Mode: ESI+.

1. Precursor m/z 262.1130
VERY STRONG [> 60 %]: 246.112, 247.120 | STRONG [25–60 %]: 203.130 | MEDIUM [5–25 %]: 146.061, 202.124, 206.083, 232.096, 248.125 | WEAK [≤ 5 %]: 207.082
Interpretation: Likely calcium adduct ion: CaC10H24NO2S+. (p = 0.55). Eluted at 560 s.

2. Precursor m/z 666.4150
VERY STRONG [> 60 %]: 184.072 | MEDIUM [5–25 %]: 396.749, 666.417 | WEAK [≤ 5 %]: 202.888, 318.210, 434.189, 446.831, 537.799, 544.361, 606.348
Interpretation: Tentatively the lipid PC 28:6 (C36H60NO8P, [M+H]+). (p = 0.58). Eluted at 605 s.
Peak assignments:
  666.417 C36H61NO8P+ (precursor)
  184.072 C5H15NO4P+

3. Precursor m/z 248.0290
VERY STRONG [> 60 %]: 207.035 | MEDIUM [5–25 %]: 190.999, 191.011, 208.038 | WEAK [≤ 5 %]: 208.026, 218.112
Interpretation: Reads as siloxane background ion. (p = 0.95). Eluted at 657 s.

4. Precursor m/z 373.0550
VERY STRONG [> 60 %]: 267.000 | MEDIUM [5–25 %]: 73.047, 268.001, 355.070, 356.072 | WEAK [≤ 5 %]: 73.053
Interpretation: Reads as siloxane background ion. (p = 0.95). Eluted at 668 s.

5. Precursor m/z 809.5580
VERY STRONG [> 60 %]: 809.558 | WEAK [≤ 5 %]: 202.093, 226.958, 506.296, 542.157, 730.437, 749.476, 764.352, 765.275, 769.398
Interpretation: Ion formula C40H82NaO14+; adduct and structure open. Another ion of the same compound would help confirm this. Eluted at 689 s.

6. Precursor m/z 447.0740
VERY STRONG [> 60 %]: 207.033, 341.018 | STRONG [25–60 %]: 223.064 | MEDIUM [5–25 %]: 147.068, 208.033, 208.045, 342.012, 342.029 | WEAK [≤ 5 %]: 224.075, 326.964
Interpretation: Reads as siloxane background ion. (p = 0.95). Eluted at 726 s.

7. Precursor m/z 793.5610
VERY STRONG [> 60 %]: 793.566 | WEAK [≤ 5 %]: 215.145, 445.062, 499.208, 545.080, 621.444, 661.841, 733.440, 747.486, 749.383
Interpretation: Ion formula C40H82NaO13+; adduct and structure open. Another ion of the same compound would help confirm this. Eluted at 737 s.

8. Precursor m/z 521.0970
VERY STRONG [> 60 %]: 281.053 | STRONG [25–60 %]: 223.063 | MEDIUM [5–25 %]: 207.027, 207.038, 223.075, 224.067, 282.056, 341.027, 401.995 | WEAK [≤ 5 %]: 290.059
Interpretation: Reads as siloxane background ion. (p = 0.95). Eluted at 784 s.

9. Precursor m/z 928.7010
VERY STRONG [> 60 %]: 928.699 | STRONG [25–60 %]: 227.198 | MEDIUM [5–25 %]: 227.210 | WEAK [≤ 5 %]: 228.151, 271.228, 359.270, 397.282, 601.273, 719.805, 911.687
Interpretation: Best ion formula, uncertain: C48H98NO15+. This scan alone may not settle the call. Eluted at 802 s.

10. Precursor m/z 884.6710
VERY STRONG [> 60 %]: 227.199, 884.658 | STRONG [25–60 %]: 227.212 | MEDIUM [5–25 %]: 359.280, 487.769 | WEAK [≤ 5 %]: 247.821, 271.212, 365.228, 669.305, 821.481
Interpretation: Likely CCCCCCCCCCCC(=O)OCCOCCOCCOCCOCCOCCOCCOCCOCCOCCOCCOC(=O)CCCCCCCCCCC or a close isomer (C46H90O14, [M+NH4]+). This scan alone may not settle the call. (p = 0.71). Eluted at 803 s.
Peak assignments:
  884.658 C46H94NO14+ (precursor)
  365.228 C28H29+
  359.280 C20H39O5+
  227.199 C14H27O2+
Candidates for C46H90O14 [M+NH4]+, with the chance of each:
  71% CCCCCCCCCCCC(=O)OCCOCCOCCOCCOCCOCCOCCOCCOCCOCCOCCOC(=O)CCCCCCCCCCC
  29% not listed

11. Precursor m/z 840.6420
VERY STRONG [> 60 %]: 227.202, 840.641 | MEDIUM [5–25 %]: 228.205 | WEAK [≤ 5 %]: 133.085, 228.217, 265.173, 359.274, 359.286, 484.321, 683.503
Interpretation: Likely CCCCCCCCCCCC(=O)OCCOCCOCCOCCOCCOCCOCCOCCOCCOCCOC(=O)CCCCCCCCCCC or a close isomer (C44H86O13, [M+NH4]+). (p = 0.78). Eluted at 805 s.
Peak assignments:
  840.641 C44H90NO13+ (precursor)
  359.274 C27H35+
  227.202 C14H27O2+
Candidates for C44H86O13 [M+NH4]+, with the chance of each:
  78% CCCCCCCCCCCC(=O)OCCOCCOCCOCCOCCOCCOCCOCCOCCOCCOC(=O)CCCCCCCCCCC
  22% not listed

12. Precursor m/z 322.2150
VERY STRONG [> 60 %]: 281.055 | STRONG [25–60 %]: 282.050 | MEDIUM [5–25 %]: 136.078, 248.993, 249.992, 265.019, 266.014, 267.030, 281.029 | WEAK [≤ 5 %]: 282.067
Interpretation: Reads as siloxane background ion. (p = 0.95). Eluted at 819 s.

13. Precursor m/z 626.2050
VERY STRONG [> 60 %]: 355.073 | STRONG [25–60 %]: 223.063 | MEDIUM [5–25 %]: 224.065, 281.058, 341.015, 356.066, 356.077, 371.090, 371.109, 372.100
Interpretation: Best ion formula, uncertain: C28H36NO15+. (p = 0.63). Eluted at 840 s.
Peak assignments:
  371.109 C20H19O7+
  356.066 C7H18NO15+
  355.073 C8H19O15+
  341.015 C13H9O11+

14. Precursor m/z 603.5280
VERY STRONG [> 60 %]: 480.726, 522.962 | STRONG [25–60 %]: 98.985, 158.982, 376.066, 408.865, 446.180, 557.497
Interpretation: Reads as inorganic or metal-containing ion. (p = 0.65). Eluted at 871 s.

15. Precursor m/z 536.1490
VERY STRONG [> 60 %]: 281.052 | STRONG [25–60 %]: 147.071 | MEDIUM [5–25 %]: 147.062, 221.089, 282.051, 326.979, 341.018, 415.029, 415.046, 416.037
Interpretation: Reads as siloxane background ion. (p = 0.95). Eluted at 874 s.

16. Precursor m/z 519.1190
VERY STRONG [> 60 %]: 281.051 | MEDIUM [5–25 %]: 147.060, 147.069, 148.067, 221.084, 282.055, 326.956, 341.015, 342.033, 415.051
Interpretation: Reads as siloxane background ion. This scan alone may not settle the call. (p = 0.91). Eluted at 875 s.

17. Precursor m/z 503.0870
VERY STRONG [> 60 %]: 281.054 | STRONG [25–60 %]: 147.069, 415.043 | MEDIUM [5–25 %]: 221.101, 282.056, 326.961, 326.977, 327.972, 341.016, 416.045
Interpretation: Reads as siloxane background ion. (p = 0.95). Eluted at 876 s.

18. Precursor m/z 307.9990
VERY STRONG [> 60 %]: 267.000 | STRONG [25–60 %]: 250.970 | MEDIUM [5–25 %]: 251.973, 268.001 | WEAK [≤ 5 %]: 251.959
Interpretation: Reads as siloxane background ion. (p = 0.95). Eluted at 947 s.

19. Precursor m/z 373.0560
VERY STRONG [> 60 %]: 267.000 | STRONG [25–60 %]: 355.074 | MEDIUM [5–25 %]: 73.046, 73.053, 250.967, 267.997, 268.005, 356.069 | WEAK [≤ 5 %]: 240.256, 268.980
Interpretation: Reads as siloxane background ion. (p = 0.95). Eluted at 949 s.

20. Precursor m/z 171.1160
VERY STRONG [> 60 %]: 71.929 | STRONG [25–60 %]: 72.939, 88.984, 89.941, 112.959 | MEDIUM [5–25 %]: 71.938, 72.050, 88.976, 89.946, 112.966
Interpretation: Reads as inorganic or metal-containing ion. (p = 0.80). Eluted at 1000 s.

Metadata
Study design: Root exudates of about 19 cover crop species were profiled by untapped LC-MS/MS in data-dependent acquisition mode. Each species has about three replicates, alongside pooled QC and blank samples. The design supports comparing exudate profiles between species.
Run type: blank
Title: CoverCrop RootExudates LCMS/MS DDA
